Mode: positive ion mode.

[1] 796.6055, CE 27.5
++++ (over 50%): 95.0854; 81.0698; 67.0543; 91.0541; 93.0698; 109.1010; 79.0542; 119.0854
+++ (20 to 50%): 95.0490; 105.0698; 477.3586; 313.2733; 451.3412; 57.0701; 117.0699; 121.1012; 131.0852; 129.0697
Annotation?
By mass alone: 131.0852 C10H11+, 129.0697 C10H9+, 119.0854 C9H11+, 117.0699 C9H9+, 109.1010 C8H13+, 105.0698 C8H9+, 95.0854 C7H11+, 95.0490 C6H7O+, 93.0698 C7H9+, 91.0541 C7H7+, 81.0698 C6H9+, 79.0542 C6H7+, 67.0543 C5H7+, 57.0701 C4H9+.

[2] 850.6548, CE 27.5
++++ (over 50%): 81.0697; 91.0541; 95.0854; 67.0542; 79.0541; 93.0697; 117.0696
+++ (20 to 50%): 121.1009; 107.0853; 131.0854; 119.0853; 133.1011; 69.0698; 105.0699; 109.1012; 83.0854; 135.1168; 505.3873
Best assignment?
By mass alone: 135.1168 C10H15+, 133.1011 C10H13+, 131.0854 C10H11+, 119.0853 C9H11+, 117.0696 C9H9+, 109.1012 C8H13+, 107.0853 C8H11+, 105.0699 C8H9+, 95.0854 C7H11+, 93.0697 C7H9+, 91.0541 C7H7+, 83.0854 C6H11+, 81.0697 C6H9+, 79.0541 C6H7+, 69.0698 C5H9+, 67.0542 C5H7+.

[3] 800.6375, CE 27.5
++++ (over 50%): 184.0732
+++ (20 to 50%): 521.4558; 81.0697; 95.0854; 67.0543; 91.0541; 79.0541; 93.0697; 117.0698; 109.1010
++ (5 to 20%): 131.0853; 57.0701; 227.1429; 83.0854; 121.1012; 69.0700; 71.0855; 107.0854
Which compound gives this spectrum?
By mass alone: 131.0853 C10H11+, 117.0698 C9H9+, 109.1010 C8H13+, 107.0854 C8H11+, 95.0854 C7H11+, 93.0697 C7H9+, 91.0541 C7H7+, 83.0854 C6H11+, 81.0697 C6H9+, 79.0541 C6H7+, 71.0855 C5H11+, 69.0700 C5H9+, 67.0543 C5H7+, 57.0701 C4H9+.

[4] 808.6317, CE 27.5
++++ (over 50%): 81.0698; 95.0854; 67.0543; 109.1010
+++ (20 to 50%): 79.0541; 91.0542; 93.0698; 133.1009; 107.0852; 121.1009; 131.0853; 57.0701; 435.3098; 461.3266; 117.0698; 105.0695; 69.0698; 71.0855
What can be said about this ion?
By mass alone: 133.1009 C10H13+, 131.0853 C10H11+, 117.0698 C9H9+, 109.1010 C8H13+, 107.0852 C8H11+, 105.0695 C8H9+, 95.0854 C7H11+, 93.0698 C7H9+, 91.0542 C7H7+, 81.0698 C6H9+, 79.0541 C6H7+, 71.0855 C5H11+, 69.0698 C5H9+, 67.0543 C5H7+, 57.0701 C4H9+.

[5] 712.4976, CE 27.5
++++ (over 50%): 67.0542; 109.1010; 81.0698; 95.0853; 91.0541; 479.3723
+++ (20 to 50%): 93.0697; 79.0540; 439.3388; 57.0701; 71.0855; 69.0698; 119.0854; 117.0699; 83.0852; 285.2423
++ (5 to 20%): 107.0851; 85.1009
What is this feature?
Ranked ion formulas (unconfirmed): C39H70NO10+ (score 0.45, explains 92%). By mass alone: 119.0854 C9H11+, 117.0699 C9H9+, 109.1010 C8H13+, 107.0851 C8H11+, 95.0853 C7H11+, 93.0697 C7H9+, 91.0541 C7H7+, 85.1009 C6H13+, 83.0852 C6H11+, 81.0698 C6H9+, 79.0540 C6H7+, 71.0855 C5H11+, 69.0698 C5H9+, 67.0542 C5H7+, 57.0701 C4H9+.

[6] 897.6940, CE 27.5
++++ (over 50%): 74.0963; 81.0697 [C6H9+]; 95.0855 [C7H11+]; 67.0542 [C5H7+]
+++ (20 to 50%): 91.0539 [C7H7+]; 79.0541 [C6H7+]; 93.0698 [C7H9+]; 109.1010 [C8H13+]; 105.0696 [C8H9+]; 119.0853 [C9H11+]; 71.0856 [C5H11+]
++ (5 to 20%): 131.0855 [C10H11+]; 133.1010 [C10H13+]; 117.0696 [C9H9+]; 569.4536 [C35H62NaO4+]; 145.1017 [C11H13+]; 85.1011 [C6H13+]; 83.0854 [C6H11+]
Annotation?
Tentative composition C57H94NaO6+.

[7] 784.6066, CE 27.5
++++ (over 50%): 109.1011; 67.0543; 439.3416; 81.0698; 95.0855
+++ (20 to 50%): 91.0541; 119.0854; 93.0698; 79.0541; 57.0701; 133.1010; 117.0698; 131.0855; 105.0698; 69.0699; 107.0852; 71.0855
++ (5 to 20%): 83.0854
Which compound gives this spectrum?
By mass alone: 133.1010 C10H13+, 131.0855 C10H11+, 119.0854 C9H11+, 117.0698 C9H9+, 109.1011 C8H13+, 107.0852 C8H11+, 105.0698 C8H9+, 95.0855 C7H11+, 93.0698 C7H9+, 91.0541 C7H7+, 83.0854 C6H11+, 81.0698 C6H9+, 79.0541 C6H7+, 71.0855 C5H11+, 69.0699 C5H9+, 67.0543 C5H7+, 57.0701 C4H9+.

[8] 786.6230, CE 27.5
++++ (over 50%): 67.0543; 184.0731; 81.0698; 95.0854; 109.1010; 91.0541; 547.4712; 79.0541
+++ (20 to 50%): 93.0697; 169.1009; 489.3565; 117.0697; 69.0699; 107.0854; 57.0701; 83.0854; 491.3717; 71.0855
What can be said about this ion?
By mass alone: 169.1009 C13H13+, 117.0697 C9H9+, 109.1010 C8H13+, 107.0854 C8H11+, 95.0854 C7H11+, 93.0697 C7H9+, 91.0541 C7H7+, 83.0854 C6H11+, 81.0698 C6H9+, 79.0541 C6H7+, 71.0855 C5H11+, 69.0699 C5H9+, 67.0543 C5H7+, 57.0701 C4H9+.

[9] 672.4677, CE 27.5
++++ (over 50%): 67.0543 [C5H7+]; 109.1010 [C8H13+]; 439.3412 [C26H47O5+]; 81.0698 [C6H9+]; 393.2263
+++ (20 to 50%): 95.0854 [C7H11+]; 93.0698 [C7H9+]; 79.0541 [C6H7+]; 91.0541 [C7H7+]; 409.2948 [C24H41O5+]; 57.0701 [C4H9+]; 479.3722 [C29H51O5+]; 71.0855 [C5H11+]; 119.0853 [C9H11+]; 69.0699 [C5H9+]; 83.0854 [C6H11+]
++ (5 to 20%): 81.0334 [C5H5O+]; 95.0490 [C6H7O+]
Which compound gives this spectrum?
Tentative composition C36H66NO10+.

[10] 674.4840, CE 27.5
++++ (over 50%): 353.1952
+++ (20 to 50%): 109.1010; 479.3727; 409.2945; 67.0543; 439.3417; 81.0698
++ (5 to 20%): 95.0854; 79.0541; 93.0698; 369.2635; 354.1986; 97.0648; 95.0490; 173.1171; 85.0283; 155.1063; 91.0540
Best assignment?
Ranked ion formulas (unconfirmed): C36H68NO10+ (score 0.57, explains 93%). If right, neutral C36H64O10, [M+NH4]+. Assuming C36H68NO10+: assigned ions: 479.3727 C29H51O5+, 439.3417 C26H47O5+, 409.2945 C24H41O5+, 369.2635 C21H37O5+, 353.1952 C19H29O6+, 173.1171 C9H17O3+, 155.1063 C9H15O2+, 109.1010 C8H13+, 97.0648 C6H9O+, 95.0854 C7H11+, 95.0490 C6H7O+, 93.0698 C7H9+, 91.0540 C7H7+, 85.0283 C4H5O2+, 81.0698 C6H9+, 79.0541 C6H7+, 67.0543 C5H7+.

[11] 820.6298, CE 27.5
++++ (over 50%): 67.0543 [C5H7+]; 81.0698 [C6H9+]; 95.0853 [C7H11+]; 109.1010 [C8H13+]; 79.0540 [C6H7+]; 93.0699 [C7H9+]; 91.0541 [C7H7+]
+++ (20 to 50%): 69.0699 [C5H9+]; 107.0854 [C8H11+]; 117.0698 [C9H9+]; 119.0851 [C9H11+]; 105.0699 [C8H9+]; 57.0701 [C4H9+]; 547.4702 [C35H63O4+]; 83.0856 [C6H11+]; 131.0852 [C10H11+]; 133.1013 [C10H13+]; 71.0854 [C5H11+]
Annotation?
Tentative composition C48H86NO9+.

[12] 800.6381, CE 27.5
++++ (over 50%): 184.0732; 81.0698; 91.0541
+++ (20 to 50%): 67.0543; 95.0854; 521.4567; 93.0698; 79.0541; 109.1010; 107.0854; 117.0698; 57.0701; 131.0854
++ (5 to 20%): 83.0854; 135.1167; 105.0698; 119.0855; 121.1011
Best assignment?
By mass alone: 135.1167 C10H15+, 131.0854 C10H11+, 119.0855 C9H11+, 117.0698 C9H9+, 109.1010 C8H13+, 107.0854 C8H11+, 105.0698 C8H9+, 95.0854 C7H11+, 93.0698 C7H9+, 91.0541 C7H7+, 83.0854 C6H11+, 81.0698 C6H9+, 79.0541 C6H7+, 67.0543 C5H7+, 57.0701 C4H9+.

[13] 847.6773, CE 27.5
++++ (over 50%): 81.0698 [C6H9+]; 95.0854 [C7H11+]; 67.0543 [C5H7+]; 91.0542 [C7H7+]; 79.0541 [C6H7+]; 93.0699 [C7H9+]; 109.1009 [C8H13+]
+++ (20 to 50%): 74.0964; 71.0854 [C5H11+]; 495.4412 [C31H59O4+]; 105.0697 [C8H9+]; 131.0855 [C10H11+]; 119.0855 [C9H11+]; 83.0853 [C6H11+]; 121.1013; 69.0699 [C5H9+]; 107.0853 [C8H11+]; 117.0698 [C9H9+]
What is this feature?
Tentative composition C53H92NaO6+.

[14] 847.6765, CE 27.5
++++ (over 50%): 81.0698 [C6H9+]; 95.0854 [C7H11+]; 67.0542 [C5H7+]; 109.1009 [C8H13+]; 93.0699 [C7H9+]
+++ (20 to 50%): 91.0540 [C7H7+]; 79.0541 [C6H7+]; 107.0853 [C8H11+]; 121.1011; 117.0700 [C9H9+]; 69.0699 [C5H9+]; 71.0854 [C5H11+]; 105.0697 [C8H9+]; 119.0855 [C9H11+]
++ (5 to 20%): 97.1013 [C7H13+]; 83.0853 [C6H11+]; 145.1012 [C11H13+]; 74.0965
Which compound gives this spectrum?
Tentative composition C53H92NaO6+.

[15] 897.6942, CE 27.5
++++ (over 50%): 74.0965; 81.0699 [C6H9+]; 95.0853 [C7H11+]; 67.0543 [C5H7+]
+++ (20 to 50%): 79.0542 [C6H7+]; 91.0541 [C7H7+]; 93.0699 [C7H9+]; 569.4487; 105.0698 [C8H9+]; 71.0854 [C5H11+]; 109.1013 [C8H13+]; 897.6931 [C57H94NaO6+ (precursor)]; 121.1014; 131.0857 [C10H11+]
++ (5 to 20%): 69.0699 [C5H9+]; 102.1277; 97.1013 [C7H13+]; 119.0854 [C9H11+]
What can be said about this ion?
Tentative composition C57H94NaO6+.

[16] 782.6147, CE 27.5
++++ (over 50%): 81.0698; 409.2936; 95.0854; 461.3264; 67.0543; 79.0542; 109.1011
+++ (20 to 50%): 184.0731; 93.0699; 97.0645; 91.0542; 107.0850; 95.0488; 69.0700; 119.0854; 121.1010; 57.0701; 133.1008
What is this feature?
By mass alone: 133.1008 C10H13+, 119.0854 C9H11+, 109.1011 C8H13+, 107.0850 C8H11+, 97.0645 C6H9O+, 95.0854 C7H11+, 95.0488 C6H7O+, 93.0699 C7H9+, 91.0542 C7H7+, 81.0698 C6H9+, 79.0542 C6H7+, 69.0700 C5H9+, 67.0543 C5H7+, 57.0701 C4H9+.

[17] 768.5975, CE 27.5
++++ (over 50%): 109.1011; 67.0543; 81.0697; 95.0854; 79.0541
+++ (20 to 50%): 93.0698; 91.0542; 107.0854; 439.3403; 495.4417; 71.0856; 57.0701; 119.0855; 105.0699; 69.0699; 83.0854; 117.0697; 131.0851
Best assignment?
By mass alone: 131.0851 C10H11+, 119.0855 C9H11+, 117.0697 C9H9+, 109.1011 C8H13+, 107.0854 C8H11+, 105.0699 C8H9+, 95.0854 C7H11+, 93.0698 C7H9+, 91.0542 C7H7+, 83.0854 C6H11+, 81.0697 C6H9+, 79.0541 C6H7+, 71.0856 C5H11+, 69.0699 C5H9+, 67.0543 C5H7+, 57.0701 C4H9+.

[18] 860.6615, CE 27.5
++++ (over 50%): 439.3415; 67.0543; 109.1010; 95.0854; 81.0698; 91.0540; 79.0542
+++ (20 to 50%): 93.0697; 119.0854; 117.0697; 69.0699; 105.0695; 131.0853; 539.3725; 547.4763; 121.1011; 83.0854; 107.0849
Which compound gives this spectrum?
By mass alone: 131.0853 C10H11+, 119.0854 C9H11+, 117.0697 C9H9+, 109.1010 C8H13+, 107.0849 C8H11+, 105.0695 C8H9+, 95.0854 C7H11+, 93.0697 C7H9+, 91.0540 C7H7+, 83.0854 C6H11+, 81.0698 C6H9+, 79.0542 C6H7+, 69.0699 C5H9+, 67.0543 C5H7+.

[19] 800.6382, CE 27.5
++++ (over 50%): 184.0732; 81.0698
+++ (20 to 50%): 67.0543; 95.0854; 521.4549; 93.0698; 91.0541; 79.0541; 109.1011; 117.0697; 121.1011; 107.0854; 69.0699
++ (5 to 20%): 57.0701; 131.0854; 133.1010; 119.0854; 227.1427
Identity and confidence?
By mass alone: 133.1010 C10H13+, 131.0854 C10H11+, 119.0854 C9H11+, 117.0697 C9H9+, 109.1011 C8H13+, 107.0854 C8H11+, 95.0854 C7H11+, 93.0698 C7H9+, 91.0541 C7H7+, 81.0698 C6H9+, 79.0541 C6H7+, 69.0699 C5H9+, 67.0543 C5H7+, 57.0701 C4H9+.

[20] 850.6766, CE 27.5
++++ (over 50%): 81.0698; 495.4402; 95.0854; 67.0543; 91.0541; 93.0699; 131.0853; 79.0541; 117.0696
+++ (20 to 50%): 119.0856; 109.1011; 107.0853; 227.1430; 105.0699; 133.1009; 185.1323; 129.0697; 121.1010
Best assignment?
By mass alone: 133.1009 C10H13+, 131.0853 C10H11+, 129.0697 C10H9+, 119.0856 C9H11+, 117.0696 C9H9+, 109.1011 C8H13+, 107.0853 C8H11+, 105.0699 C8H9+, 95.0854 C7H11+, 93.0699 C7H9+, 91.0541 C7H7+, 81.0698 C6H9+, 79.0541 C6H7+, 67.0543 C5H7+.

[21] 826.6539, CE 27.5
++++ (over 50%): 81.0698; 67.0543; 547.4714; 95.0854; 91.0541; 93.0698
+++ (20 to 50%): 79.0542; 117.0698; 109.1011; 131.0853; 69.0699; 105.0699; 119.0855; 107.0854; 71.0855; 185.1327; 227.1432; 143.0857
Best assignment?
By mass alone: 143.0857 C11H11+, 131.0853 C10H11+, 119.0855 C9H11+, 117.0698 C9H9+, 109.1011 C8H13+, 107.0854 C8H11+, 105.0699 C8H9+, 95.0854 C7H11+, 93.0698 C7H9+, 91.0541 C7H7+, 81.0698 C6H9+, 79.0542 C6H7+, 71.0855 C5H11+, 69.0699 C5H9+, 67.0543 C5H7+.

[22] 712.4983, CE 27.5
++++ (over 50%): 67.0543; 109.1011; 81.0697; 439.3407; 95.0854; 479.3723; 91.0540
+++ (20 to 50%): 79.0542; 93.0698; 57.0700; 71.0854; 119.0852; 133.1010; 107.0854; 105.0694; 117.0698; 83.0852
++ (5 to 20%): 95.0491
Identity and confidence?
Ranked ion formulas (unconfirmed): C39H70NO10+ (score 0.80, explains 93%). Assuming C39H70NO10+: fragment formulas: 479.3723 C29H51O5+, 439.3407 C26H47O5+, 133.1010 C10H13+, 119.0852 C9H11+, 117.0698 C9H9+, 109.1011 C8H13+, 107.0854 C8H11+, 105.0694 C8H9+, 95.0854 C7H11+, 95.0491 C6H7O+, 93.0698 C7H9+, 91.0540 C7H7+, 83.0852 C6H11+, 81.0697 C6H9+, 79.0542 C6H7+, 71.0854 C5H11+, 67.0543 C5H7+, 57.0700 C4H9+.

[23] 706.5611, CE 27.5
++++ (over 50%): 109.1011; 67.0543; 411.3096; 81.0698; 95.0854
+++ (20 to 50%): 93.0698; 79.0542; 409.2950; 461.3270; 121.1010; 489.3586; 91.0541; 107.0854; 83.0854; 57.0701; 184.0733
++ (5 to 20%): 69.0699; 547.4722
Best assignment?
Ranked ion formulas (unconfirmed): C42H76NO7+ (score 0.82, explains 87%). If right, neutral C42H75NO7, [M+H]+. Assuming C42H76NO7+: peaks explained: 547.4722 C35H63O4+, 411.3096 C24H43O5+, 409.2950 C24H41O5+, 109.1011 C8H13+, 107.0854 C8H11+, 95.0854 C7H11+, 93.0698 C7H9+, 91.0541 C7H7+, 83.0854 C6H11+, 81.0698 C6H9+, 79.0542 C6H7+, 69.0699 C5H9+, 67.0543 C5H7+, 57.0701 C4H9+.

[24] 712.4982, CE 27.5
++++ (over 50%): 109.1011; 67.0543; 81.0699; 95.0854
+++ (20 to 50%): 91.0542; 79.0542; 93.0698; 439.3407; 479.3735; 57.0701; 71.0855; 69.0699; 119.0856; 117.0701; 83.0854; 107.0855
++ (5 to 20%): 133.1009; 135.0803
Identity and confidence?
Ranked ion formulas (unconfirmed): C39H70NO10+ (score 0.79, explains 100%). Assuming C39H70NO10+: peaks explained: 479.3735 C29H51O5+, 439.3407 C26H47O5+, 135.0803 C9H11O+, 133.1009 C10H13+, 119.0856 C9H11+, 117.0701 C9H9+, 109.1011 C8H13+, 107.0855 C8H11+, 95.0854 C7H11+, 93.0698 C7H9+, 91.0542 C7H7+, 83.0854 C6H11+, 81.0699 C6H9+, 79.0542 C6H7+, 71.0855 C5H11+, 69.0699 C5H9+, 67.0543 C5H7+, 57.0701 C4H9+.

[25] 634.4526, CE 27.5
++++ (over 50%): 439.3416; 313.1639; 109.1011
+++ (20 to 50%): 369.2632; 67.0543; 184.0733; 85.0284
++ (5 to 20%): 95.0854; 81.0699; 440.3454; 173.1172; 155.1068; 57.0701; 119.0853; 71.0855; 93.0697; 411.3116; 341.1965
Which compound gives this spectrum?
By mass alone: 173.1172 C9H17O3+, 155.1068 C9H15O2+, 119.0853 C9H11+, 109.1011 C8H13+, 95.0854 C7H11+, 93.0697 C7H9+, 85.0284 C4H5O2+, 81.0699 C6H9+, 71.0855 C5H11+, 67.0543 C5H7+, 57.0701 C4H9+.
